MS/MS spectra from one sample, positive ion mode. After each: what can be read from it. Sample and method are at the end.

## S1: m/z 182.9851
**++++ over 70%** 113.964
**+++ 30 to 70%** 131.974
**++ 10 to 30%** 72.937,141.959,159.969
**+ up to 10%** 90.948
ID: Likely inorganic or metal-containing ion. RT 142 s.

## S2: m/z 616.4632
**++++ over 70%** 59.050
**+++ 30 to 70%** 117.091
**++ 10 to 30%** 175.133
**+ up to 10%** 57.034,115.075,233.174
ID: [M+NH4]+ of C30H62O11, probably PPG (10), CC(O)COC(C)COC(C)COC(C)COC(C)COC(C)COC(C)COC(C)COC(C)COC(C)CO. Likely class: Organooxygen compounds. RT 143 s.
Candidates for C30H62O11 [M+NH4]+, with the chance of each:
- PPG (10), CC(O)COC(C)COC(C)COC(C)COC(C)COC(C)COC(C)COC(C)COC(C)COC(C)CO (0.81)
- CC(O)COC(C)COC(C)COC(C)COC(C)COCC(C)OCC(C)OCC(C)OCC(C)OCC(C)O (0.06)
- none of these (0.13)
Annotated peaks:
- 57.034 = C3H5O+
- 59.050 = C3H7O+
- 115.075 = C6H11O2+
- 117.091 = C6H13O2+
- 175.133 = C9H19O3+
- 233.174 = C12H25O4+

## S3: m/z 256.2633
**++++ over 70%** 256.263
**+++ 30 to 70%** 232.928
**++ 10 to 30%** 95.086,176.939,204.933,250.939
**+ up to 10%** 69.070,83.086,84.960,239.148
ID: Tentative composition C16H34NO+. RT 145 s.

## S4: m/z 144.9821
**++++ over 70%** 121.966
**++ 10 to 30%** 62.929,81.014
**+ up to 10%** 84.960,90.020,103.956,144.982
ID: Likely inorganic or metal-containing ion. A better scan would help confirm this. RT 143 s.

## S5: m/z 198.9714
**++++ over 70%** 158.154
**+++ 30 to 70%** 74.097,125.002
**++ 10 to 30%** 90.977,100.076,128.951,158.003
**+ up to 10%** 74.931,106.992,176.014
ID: No confident match or formula. RT 142 s.

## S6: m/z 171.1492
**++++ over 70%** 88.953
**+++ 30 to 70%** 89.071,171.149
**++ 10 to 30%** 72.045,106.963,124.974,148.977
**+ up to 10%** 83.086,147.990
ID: Likely formula C9H18N2O ([M+H]+, ion C9H19N2O+). Much of the strong signal is not assigned to this ion. RT 143 s.

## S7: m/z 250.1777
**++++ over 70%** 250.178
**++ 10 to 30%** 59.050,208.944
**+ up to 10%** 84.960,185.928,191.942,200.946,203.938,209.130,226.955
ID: Composition C13H25NNaO2+; not identified further. Another ion of the same compound would help confirm this. RT 139 s.

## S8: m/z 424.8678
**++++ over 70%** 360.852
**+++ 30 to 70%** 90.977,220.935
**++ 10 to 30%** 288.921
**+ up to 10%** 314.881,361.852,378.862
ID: Likely inorganic or metal-containing ion. RT 145 s.

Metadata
Instrument: Q Exactive
Study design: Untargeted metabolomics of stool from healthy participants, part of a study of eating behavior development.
Run type: blank
Method: C18 RP-UHPLC, Q Exactive, positive mode
Project: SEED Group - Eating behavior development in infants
Keywords: Metabolomics
